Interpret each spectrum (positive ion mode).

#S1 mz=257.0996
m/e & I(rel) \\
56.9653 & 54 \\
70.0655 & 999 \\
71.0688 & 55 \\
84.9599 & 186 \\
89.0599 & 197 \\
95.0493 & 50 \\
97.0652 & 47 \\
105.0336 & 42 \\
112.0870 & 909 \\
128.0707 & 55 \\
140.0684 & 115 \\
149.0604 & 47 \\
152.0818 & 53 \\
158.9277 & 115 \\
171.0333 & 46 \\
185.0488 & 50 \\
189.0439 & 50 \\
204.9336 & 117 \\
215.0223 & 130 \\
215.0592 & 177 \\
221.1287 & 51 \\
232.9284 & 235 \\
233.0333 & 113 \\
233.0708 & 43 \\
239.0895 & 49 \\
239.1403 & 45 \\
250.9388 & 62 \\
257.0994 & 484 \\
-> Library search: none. No formula scored well. Low-mass fragments fit 89.0599 C4H9O2+, 70.0655 C4H8N+. Often a marker: 89.0599 (polyethylene glycol unit), 70.0655 (proline immonium); isomers are possible. It comes off at 0.7 min.

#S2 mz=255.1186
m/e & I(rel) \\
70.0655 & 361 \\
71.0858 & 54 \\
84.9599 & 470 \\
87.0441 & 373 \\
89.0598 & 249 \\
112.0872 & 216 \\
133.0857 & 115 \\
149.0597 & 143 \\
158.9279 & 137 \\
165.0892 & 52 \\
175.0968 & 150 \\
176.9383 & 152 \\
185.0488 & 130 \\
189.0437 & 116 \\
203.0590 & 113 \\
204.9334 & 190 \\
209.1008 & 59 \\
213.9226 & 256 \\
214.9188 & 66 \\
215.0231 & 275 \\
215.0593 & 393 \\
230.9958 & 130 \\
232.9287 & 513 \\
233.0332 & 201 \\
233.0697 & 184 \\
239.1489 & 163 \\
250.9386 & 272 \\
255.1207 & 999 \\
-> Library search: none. No formula scored well. Low-mass fragments fit 89.0598 C4H9O2+, 87.0441 C4H7O2+. Often a marker: 89.0598 (polyethylene glycol unit); isomers are possible. It comes off at 0.7 min.

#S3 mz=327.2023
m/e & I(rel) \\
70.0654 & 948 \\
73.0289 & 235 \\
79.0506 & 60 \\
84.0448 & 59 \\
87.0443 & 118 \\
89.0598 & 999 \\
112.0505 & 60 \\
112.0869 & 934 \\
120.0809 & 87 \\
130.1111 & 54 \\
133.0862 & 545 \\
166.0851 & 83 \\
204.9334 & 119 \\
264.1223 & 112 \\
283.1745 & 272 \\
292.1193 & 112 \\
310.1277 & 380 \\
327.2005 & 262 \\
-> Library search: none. Ranked ion formulas (unconfirmed): C15H27N4O4+ (score 0.23, explains 78%). Low-mass fragments fit 120.0809 C8H10N+, 89.0598 C4H9O2+, 87.0443 C4H7O2+, 84.0448 C4H6NO+, 73.0289 C3H5O2+, 70.0654 C4H8N+. Often a marker: 89.0598 (polyethylene glycol unit), 70.0654 (proline immonium); isomers are possible. It comes off at 0.6 min.

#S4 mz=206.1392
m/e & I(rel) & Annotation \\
56.9654 & 150 &  \\
73.0287 & 145 & C3H5O2+ \\
81.0701 & 319 & C6H9+ \\
83.0492 & 166 & C5H7O+ \\
84.9599 & 144 &  \\
95.0491 & 185 & C6H7O+ \\
97.0650 & 145 & C6H9O+ \\
101.0598 & 215 & C5H9O2+ \\
105.0334 & 248 & C7H5O+ \\
111.0440 & 81 & C6H7O2+ loss of C3H13NO2 \\
111.0807 & 335 & C7H11O+ loss of C2H9NO3 \\
113.0597 & 580 & C6H9O2+ loss of C3H11NO2 \\
123.0803 & 147 & C8H11O+ loss of CH9NO3 \\
125.0598 & 591 & C7H9O2+ loss of C2H11NO2 \\
129.0547 & 186 & C6H9O3+ loss of C3H11NO \\
137.0458 & 82 &  \\
147.0805 & 85 &  \\
149.0966 & 216 &  \\
153.0548 & 204 &  \\
153.0909 & 517 & C9H13O2+ loss of 2 H2O + NH3 \\
161.0121 & 297 &  \\
163.9405 & 215 &  \\
165.0341 & 83 &  \\
171.0653 & 999 &  \\
171.1020 & 317 & C9H15O3+ loss of H2O + NH3 \\
172.0686 & 167 &  \\
181.9510 & 79 &  \\
189.0757 & 74 &  \\
-> Ion formula probably C9H20NO4+. Estimated probability 0.81. It comes off at 0.7 min.

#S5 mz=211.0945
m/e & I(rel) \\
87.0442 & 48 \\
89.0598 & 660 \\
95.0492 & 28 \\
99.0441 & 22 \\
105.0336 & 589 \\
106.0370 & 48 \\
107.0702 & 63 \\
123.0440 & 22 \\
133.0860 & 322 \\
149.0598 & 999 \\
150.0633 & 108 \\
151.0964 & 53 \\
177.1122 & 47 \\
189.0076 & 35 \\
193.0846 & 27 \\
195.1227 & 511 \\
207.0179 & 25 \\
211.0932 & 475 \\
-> Ion formula probably C9H16NaO4+. The call may need more than this one scan. It comes off at 0.6 min.

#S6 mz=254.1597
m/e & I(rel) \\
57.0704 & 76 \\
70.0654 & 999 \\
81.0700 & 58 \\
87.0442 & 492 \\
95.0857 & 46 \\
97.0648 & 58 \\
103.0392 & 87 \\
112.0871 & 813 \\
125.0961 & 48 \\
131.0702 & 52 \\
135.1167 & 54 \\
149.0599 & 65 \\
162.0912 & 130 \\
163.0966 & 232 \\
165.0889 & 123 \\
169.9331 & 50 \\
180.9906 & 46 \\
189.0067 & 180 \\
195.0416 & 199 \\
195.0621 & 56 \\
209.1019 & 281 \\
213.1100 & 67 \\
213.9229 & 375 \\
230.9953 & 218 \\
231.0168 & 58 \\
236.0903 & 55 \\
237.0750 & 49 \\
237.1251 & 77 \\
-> Ion formula probably C10H24NO6+. It comes off at 0.6 min.

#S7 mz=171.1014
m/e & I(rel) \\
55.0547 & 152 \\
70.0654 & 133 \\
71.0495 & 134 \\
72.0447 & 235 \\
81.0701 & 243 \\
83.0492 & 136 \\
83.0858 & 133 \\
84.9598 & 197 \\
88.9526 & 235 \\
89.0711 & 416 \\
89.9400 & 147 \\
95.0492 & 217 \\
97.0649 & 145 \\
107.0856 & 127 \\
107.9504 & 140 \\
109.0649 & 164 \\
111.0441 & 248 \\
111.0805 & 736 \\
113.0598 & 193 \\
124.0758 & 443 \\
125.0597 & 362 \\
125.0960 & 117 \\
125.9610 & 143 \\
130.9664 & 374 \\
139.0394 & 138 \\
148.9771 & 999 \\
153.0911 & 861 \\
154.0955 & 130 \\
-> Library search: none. No formula scored well. Precursor loses H2O to 153.0911, C2H6O to 125.0597, C2H4O2 to 111.0805, CH2O2 + H2O to 107.0856. Low-mass fragments fit 107.0856 C8H11+, 83.0858 C6H11+, 81.0701 C6H9+, 71.0495 C4H7O+, 55.0547 C4H7+. It comes off at 0.7 min.

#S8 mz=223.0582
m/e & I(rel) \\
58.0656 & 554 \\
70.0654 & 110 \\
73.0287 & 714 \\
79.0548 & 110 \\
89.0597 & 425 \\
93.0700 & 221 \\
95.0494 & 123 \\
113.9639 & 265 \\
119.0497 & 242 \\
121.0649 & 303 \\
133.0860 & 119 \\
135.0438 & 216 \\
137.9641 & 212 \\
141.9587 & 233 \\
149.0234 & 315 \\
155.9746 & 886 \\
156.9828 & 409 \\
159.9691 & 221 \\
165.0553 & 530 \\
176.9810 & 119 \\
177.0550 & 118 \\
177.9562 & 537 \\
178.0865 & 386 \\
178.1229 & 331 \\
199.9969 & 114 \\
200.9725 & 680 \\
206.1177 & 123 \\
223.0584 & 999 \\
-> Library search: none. No formula scored well. Low-mass fragments fit 93.0700 C7H9+, 89.0597 C4H9O2+, 79.0548 C6H7+, 73.0287 C3H5O2+, 70.0654 C4H8N+, 58.0656 C3H8N+. Often a marker: 89.0597 (polyethylene glycol unit); isomers are possible. It comes off at 0.6 min.

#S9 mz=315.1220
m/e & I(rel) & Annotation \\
70.0654 & 31 &  \\
105.0336 & 163 & C7H5O+ benzoyl \\
112.0871 & 29 &  \\
149.0598 & 999 & C9H9O2+ (*CCOC(=O)c1ccccc1) \\
150.0631 & 114 &  \\
-> Likely Diethylene glycol dibenzoate, O=C(OCCOCCOC(=O)c1ccccc1)c1ccccc1 (C18H18O5, [M+H]+). Estimated probability 0.84. It comes off at 0.6 min.
Ranked candidates for C18H18O5 [M+H]+: Diethylene glycol dibenzoate, O=C(OCCOCCOC(=O)c1ccccc1)c1ccccc1: 0.84; not listed: 0.16

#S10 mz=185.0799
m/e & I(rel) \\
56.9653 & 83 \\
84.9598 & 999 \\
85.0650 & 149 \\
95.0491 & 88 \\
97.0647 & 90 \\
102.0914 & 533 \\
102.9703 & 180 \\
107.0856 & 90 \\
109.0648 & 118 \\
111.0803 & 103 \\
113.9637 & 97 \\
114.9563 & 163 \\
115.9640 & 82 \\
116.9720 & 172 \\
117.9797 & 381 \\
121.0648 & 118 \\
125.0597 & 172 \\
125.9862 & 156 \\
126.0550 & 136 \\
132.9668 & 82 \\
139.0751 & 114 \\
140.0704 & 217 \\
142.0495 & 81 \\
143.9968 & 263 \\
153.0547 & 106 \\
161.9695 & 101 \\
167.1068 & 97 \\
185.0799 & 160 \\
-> Composition C9H13O4+; not identified further. This scan alone may not settle the call. Much of the strong signal is not assigned to this ion. It comes off at 0.6 min.

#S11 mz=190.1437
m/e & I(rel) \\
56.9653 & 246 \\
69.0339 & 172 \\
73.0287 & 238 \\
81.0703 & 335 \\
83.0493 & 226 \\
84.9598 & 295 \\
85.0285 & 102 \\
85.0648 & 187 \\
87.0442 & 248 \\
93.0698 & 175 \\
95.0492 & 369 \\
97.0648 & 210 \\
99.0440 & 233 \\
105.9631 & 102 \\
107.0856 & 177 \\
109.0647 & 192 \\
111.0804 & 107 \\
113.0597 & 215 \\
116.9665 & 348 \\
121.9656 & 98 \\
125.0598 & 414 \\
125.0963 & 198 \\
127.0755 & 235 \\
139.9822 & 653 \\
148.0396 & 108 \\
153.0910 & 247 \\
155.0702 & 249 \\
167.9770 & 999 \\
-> C9H20NO3+; most likely C9H16O3 as [M+NH4]+. No structure assigned. It comes off at 0.7 min.

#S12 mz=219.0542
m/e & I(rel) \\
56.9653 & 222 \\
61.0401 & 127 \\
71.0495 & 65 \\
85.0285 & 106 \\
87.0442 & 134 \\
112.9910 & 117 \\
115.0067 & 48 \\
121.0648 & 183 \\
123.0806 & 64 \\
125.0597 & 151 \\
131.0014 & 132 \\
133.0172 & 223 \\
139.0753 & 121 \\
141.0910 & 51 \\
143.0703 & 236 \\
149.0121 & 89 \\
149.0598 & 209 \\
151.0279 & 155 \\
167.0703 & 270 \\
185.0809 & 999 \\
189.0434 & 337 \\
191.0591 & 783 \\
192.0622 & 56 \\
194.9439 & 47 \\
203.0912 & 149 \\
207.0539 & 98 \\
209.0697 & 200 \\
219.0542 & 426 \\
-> Likely calcium adduct ion: CaC7H15O5+. This scan alone may not settle the call. Estimated probability 0.95. It comes off at 0.7 min.

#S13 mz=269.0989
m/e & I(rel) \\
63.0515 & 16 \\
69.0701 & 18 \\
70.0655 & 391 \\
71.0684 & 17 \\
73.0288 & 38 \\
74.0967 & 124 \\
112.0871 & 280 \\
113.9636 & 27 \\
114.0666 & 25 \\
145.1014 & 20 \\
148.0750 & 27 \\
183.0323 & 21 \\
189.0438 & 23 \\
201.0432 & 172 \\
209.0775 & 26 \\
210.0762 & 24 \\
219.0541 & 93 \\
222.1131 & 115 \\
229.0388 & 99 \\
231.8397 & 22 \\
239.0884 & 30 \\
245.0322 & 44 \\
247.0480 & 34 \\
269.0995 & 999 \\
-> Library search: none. No formula scored well. Low-mass fragments fit 145.1014 C11H13+, 73.0288 C3H5O2+. It comes off at 0.6 min.

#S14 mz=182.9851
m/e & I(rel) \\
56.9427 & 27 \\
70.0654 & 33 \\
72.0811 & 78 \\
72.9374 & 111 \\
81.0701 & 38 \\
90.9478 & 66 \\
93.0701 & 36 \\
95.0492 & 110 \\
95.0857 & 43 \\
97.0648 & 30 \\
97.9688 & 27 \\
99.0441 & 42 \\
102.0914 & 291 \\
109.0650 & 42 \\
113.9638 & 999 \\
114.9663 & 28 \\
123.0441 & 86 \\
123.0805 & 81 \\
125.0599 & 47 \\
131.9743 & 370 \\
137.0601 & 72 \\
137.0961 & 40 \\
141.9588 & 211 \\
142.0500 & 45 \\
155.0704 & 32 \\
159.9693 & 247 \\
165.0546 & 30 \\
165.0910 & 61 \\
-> Likely iron adduct ion: FeC5H7N2O2+. Estimated probability 0.70. It comes off at 0.6 min.

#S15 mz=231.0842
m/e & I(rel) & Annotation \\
60.0812 & 95 &  \\
70.0654 & 19 &  \\
71.0493 & 17 &  \\
83.0493 & 20 &  \\
85.0286 & 786 & C4H5O2+ \\
86.0600 & 33 &  \\
95.0492 & 19 &  \\
97.0286 & 17 &  \\
99.0439 & 20 &  \\
111.0441 & 36 & C6H7O2+ \\
126.0549 & 39 &  \\
137.0600 & 18 &  \\
149.0604 & 17 &  \\
151.0754 & 31 &  \\
153.0543 & 16 &  \\
155.0705 & 38 & C8H11O3+ loss of H5NaO3 \\
157.0498 & 45 & C7H9O4+ loss of CH7NaO2 \\
167.0703 & 21 &  \\
173.0809 & 173 & C8H13O4+ loss of H3NaO2 \\
189.0070 & 41 &  \\
197.0806 & 68 &  \\
207.0176 & 17 &  \\
208.9554 & 37 &  \\
215.0916 & 40 &  \\
231.0840 & 999 & precursor \\
-> C8H16NaO6+; most likely C8H16O6 as [M+Na]+. No structure assigned. This scan alone may not settle the call. Estimated probability 0.83. It comes off at 0.6 min.

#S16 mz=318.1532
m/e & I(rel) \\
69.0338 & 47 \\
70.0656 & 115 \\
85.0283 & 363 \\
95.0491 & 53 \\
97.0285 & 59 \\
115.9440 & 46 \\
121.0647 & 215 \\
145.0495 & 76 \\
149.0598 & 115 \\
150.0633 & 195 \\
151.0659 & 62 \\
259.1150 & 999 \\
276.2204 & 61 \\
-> Composition C14H24NO7+; not identified further. It comes off at 0.6 min.

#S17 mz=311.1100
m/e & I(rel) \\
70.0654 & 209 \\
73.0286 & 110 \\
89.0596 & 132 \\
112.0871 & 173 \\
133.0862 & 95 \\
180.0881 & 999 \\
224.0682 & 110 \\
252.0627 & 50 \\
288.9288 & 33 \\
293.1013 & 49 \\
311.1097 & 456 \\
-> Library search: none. No formula scored well. Low-mass fragments fit 89.0596 C4H9O2+, 73.0286 C3H5O2+, 70.0654 C4H8N+. Often a marker: 70.0654 (proline immonium); isomers are possible. It comes off at 0.7 min.

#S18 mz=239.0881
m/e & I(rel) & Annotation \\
59.0496 & 220 & C3H7O+ \\
70.0654 & 29 &  \\
73.0286 & 43 & C3H5O2+ \\
87.0440 & 26 & C4H7O2+ \\
89.0598 & 366 & C4H9O2+ \\
99.0441 & 10 &  \\
105.0336 & 415 & C7H5O+ \\
106.0368 & 30 &  \\
107.0700 & 24 & C4H11O3+ \\
112.0867 & 14 &  \\
133.0860 & 174 & C6H13O3+ \\
149.0597 & 44 & C9H9O2+ loss of CH7NaO3 \\
151.0962 & 22 & C6H15O4+ loss of C4HNaO \\
163.0754 & 384 & C10H11O2+ loss of H5NaO3 \\
164.0789 & 50 &  \\
171.0322 & 30 &  \\
177.1122 & 32 &  \\
179.0680 & 455 & C8H12NaO3+ loss of C2H4O2 \\
180.0717 & 47 &  \\
181.0472 & 26 & C7H10NaO4+ loss of C3H6O \\
189.0430 & 43 &  \\
195.1228 & 324 &  \\
197.0901 & 13 &  \\
199.0952 & 21 &  \\
215.0219 & 46 &  \\
215.0583 & 20 &  \\
221.0788 & 53 & C10H14NaO4+ loss of H2O \\
239.0888 & 999 & precursor \\
-> Ion formula probably C10H16NaO5+. This scan alone may not settle the call. Estimated probability 0.61. It comes off at 0.7 min.

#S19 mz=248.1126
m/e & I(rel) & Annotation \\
56.0500 & 202 & C3H6N+ \\
73.0287 & 85 & C3H5O2+ \\
74.0603 & 281 & C3H8NO+ \\
84.0445 & 20 &  \\
84.9599 & 49 &  \\
101.0598 & 68 & C5H9O2+ \\
102.0550 & 999 & C4H8NO2+ \\
103.0585 & 41 &  \\
109.0650 & 20 &  \\
124.0872 & 63 &  \\
161.0965 & 22 &  \\
167.1071 & 22 &  \\
173.0487 & 83 &  \\
191.0591 & 37 &  \\
201.0432 & 85 &  \\
202.1074 & 323 & C9H16NO4+ loss of CH2O2 \\
213.0762 & 42 & C10H13O5+ loss of H2O + NH3 \\
219.0541 & 64 &  \\
229.0387 & 20 &  \\
237.0658 & 22 &  \\
248.1129 & 56 & precursor \\
-> Ion formula probably C10H18NO6+. Class: Carboxylic acids and derivatives. Estimated probability 0.69. It comes off at 0.6 min.

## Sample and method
Species: Homo sapiens
Mass spectrometer: Q Exactive
Method: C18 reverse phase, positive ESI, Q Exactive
Time: day 1
Material: oral cavity swab
Extract: ethanol-water (9:1)
